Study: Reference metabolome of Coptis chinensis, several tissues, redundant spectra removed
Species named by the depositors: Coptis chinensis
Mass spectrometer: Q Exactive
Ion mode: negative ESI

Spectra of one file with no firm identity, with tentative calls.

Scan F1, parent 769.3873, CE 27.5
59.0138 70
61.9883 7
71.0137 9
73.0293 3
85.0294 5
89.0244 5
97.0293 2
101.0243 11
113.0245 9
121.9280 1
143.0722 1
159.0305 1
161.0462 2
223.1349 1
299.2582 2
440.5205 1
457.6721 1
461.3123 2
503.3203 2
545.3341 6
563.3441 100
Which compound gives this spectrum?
Low-mass fragments fit 113.0245 C5H5O3-, 101.0243 C4H5O3-, 85.0294 C4H5O2-, 71.0137 C3H3O2-, 59.0138 C2H3O2-. No confident formula. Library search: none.

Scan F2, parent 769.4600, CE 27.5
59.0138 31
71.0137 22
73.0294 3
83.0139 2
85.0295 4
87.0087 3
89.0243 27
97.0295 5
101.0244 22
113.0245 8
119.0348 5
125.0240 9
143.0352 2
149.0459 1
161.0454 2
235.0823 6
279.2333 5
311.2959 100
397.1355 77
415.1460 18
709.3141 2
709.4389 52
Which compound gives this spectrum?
Losses from the precursor: C2H4O2 to 709.4389. Low-mass fragments fit 113.0245 C5H5O3-, 101.0244 C4H5O3-, 89.0243 C3H5O3-, 71.0137 C3H3O2-, 59.0138 C2H3O2-. Often a marker: 89.0243 (lactate); isomers are possible. No confident formula. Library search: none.

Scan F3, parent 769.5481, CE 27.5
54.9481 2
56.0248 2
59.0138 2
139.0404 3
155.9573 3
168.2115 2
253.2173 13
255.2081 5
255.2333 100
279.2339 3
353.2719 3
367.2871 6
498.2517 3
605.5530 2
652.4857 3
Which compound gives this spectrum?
Best ion formula, uncertain: C43H77O11-. Estimated probability 0.74.
Peak assignments: 367.2871 C22H39O4- | 255.2333 C16H31O2- | 253.2173 C16H29O2-

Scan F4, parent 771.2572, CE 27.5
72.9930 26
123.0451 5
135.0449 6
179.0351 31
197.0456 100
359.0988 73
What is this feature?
Low-mass fragments fit 123.0451 C7H7O2-, 72.9930 C2HO3-. No confident formula. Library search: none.

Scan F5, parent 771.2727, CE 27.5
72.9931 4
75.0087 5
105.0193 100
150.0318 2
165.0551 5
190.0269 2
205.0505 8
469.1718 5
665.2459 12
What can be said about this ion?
Low-mass fragments fit 105.0193 C3H5O4-, 75.0087 C2H3O3-. No confident formula. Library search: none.

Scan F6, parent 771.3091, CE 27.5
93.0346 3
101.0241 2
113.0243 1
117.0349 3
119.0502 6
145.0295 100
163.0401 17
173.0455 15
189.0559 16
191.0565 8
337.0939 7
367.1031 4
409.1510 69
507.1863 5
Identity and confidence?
Likely formula C36H52O18 ([M-H]-, ion C36H51O18-). Estimated probability 0.75.
Peak assignments: 507.1863 C25H31O11- | 409.1510 C20H25O9- | 367.1031 C17H19O9- | 337.0939 C16H17O8- | 191.0565 C7H11O6- | 189.0559 C11H9O3- | 173.0455 C7H9O5- | 163.0401 C9H7O3- | 145.0295 C9H5O2- | 119.0502 C8H7O-

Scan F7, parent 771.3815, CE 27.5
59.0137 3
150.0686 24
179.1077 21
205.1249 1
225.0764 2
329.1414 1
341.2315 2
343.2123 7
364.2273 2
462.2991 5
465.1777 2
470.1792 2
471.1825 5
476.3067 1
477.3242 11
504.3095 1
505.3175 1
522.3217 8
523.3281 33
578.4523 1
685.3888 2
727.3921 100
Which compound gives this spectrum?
Best ion formula, uncertain: C38H59O16-. Estimated probability 0.73.
Peak assignments: 727.3921 C37H59O14- (loss of CO2) | 523.3281 C29H47O8- | 477.3242 C28H45O6- | 343.2123 C18H31O6- | 179.1077 C11H15O2- | 150.0686 C9H10O2-•

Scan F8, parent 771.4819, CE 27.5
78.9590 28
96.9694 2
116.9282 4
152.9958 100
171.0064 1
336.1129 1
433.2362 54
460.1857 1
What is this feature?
Likely formula C41H73O11P ([M-H]-, ion C41H72O11P-). Class: Glycerophospholipids. Estimated probability 0.86.
Chance of each structure for C41H73O11P [M-H]-: CCCCCC=CCC=CCCCCCCCC(=O)OC(COC(=O)CCCCCCC1C(O)CC(O)C1C=CC(O)CCCCC)COP(=O)(O)O, p=0.42 | CCCCCC=CCC=CCCCCCCCC(=O)OCC(COP(=O)(O)O)OC(=O)CCCCCCC1C(O)CC(O)C1C=CC(O)CCCCC, p=0.11 | something else, p=0.47
Peak assignments: 433.2362 C21H38O7P- | 152.9958 C3H6O5P- | 78.9590 O3P-

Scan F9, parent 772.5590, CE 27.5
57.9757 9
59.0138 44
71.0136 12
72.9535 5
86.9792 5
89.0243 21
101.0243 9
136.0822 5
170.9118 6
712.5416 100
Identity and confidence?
Low-mass fragments fit 101.0243 C4H5O3-, 89.0243 C3H5O3-, 71.0136 C3H3O2-, 59.0138 C2H3O2-. Often a marker: 89.0243 (lactate); isomers are possible. No confident formula. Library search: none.

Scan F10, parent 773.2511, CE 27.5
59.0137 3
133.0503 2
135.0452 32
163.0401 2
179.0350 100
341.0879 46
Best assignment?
Best ion formula, uncertain: C34H45O20-. Estimated probability 0.89.
Peak assignments: 341.0879 C15H17O9- | 179.0350 C9H7O4- | 135.0452 C8H7O2-

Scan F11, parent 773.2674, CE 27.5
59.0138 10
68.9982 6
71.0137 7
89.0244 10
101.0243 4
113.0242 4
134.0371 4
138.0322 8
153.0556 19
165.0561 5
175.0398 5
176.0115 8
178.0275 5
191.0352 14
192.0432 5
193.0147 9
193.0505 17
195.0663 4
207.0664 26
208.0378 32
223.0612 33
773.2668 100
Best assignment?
Best ion formula, uncertain: C38H45O17-. Estimated probability 0.84.
Peak assignments: 773.2668 C38H45O17- (precursor) | 223.0612 C11H11O5- | 208.0378 C10H8O5-• | 207.0664 C11H11O4- | 195.0663 C10H11O4- | 193.0505 C10H9O4- | 193.0147 C9H5O5- | 192.0432 C10H8O4-• | 191.0352 C10H7O4- | 178.0275 C9H6O4-• | 175.0398 C10H7O3- | 165.0561 C9H9O3- | 153.0556 C8H9O3- | 138.0322 C7H6O3-• | 134.0371 C8H6O2-• | 113.0242 C5H5O3- | 101.0243 C4H5O3- | 89.0244 C3H5O3- | 71.0137 C3H3O2- | 68.9982 C3HO2- | 59.0138 C2H3O2-

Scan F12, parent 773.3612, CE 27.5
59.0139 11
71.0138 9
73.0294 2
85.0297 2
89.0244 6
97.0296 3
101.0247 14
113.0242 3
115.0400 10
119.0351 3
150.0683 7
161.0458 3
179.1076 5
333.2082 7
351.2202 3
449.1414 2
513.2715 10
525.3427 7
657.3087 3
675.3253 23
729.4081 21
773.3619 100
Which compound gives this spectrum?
Best ion formula, uncertain: C37H57O17-. Estimated probability 0.82.
Peak assignments: 773.3619 C37H57O17- (precursor) | 675.3253 C32H51O15- (loss of C5H6O2) | 525.3427 C29H49O8- | 513.2715 C26H41O10- | 333.2082 C20H29O4- | 179.1076 C11H15O2- | 161.0458 C6H9O5- | 150.0683 C9H10O2-• | 119.0351 C4H7O4- | 115.0400 C5H7O3- | 113.0242 C5H5O3- | 101.0247 C4H5O3- | 97.0296 C5H5O2- | 89.0244 C3H5O3- | 85.0297 C4H5O2- | 73.0294 C3H5O2- | 71.0138 C3H3O2- | 59.0139 C2H3O2-

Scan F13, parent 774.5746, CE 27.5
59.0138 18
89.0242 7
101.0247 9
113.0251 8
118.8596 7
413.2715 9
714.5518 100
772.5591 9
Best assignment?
Tentatively the lipid HexCer 34:1;O3 (C40H77NO9, [M+CH3COO]-). Estimated probability 0.60.
Peak assignments: 714.5518 C40H76NO9- (loss of C2H4O2) | 413.2715 C26H37O4- | 113.0251 C5H5O3- | 101.0247 C4H5O3- | 89.0242 C3H5O3- | 59.0138 C2H3O2-

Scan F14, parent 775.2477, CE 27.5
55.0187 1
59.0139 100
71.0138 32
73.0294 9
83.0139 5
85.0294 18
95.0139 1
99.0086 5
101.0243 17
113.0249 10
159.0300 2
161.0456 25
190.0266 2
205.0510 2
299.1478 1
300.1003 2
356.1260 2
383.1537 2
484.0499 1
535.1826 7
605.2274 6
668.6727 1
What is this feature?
Low-mass fragments fit 113.0249 C5H5O3-, 101.0243 C4H5O3-, 85.0294 C4H5O2-, 83.0139 C4H3O2-, 73.0294 C3H5O2-, 71.0138 C3H3O2-, 59.0139 C2H3O2-. No confident formula. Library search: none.

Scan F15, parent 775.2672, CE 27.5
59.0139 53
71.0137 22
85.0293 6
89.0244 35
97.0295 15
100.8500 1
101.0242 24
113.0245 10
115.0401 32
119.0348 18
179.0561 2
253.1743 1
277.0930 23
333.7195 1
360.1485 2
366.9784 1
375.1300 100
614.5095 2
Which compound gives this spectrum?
Best ion formula, uncertain: C34H47O20-. Estimated probability 0.89.
Peak assignments: 375.1300 C16H23O10- | 277.0930 C11H17O8- | 119.0348 C4H7O4- | 115.0401 C5H7O3- | 113.0245 C5H5O3- | 101.0242 C4H5O3- | 97.0295 C5H5O2- | 89.0244 C3H5O3- | 85.0293 C4H5O2- | 71.0137 C3H3O2- | 59.0139 C2H3O2-
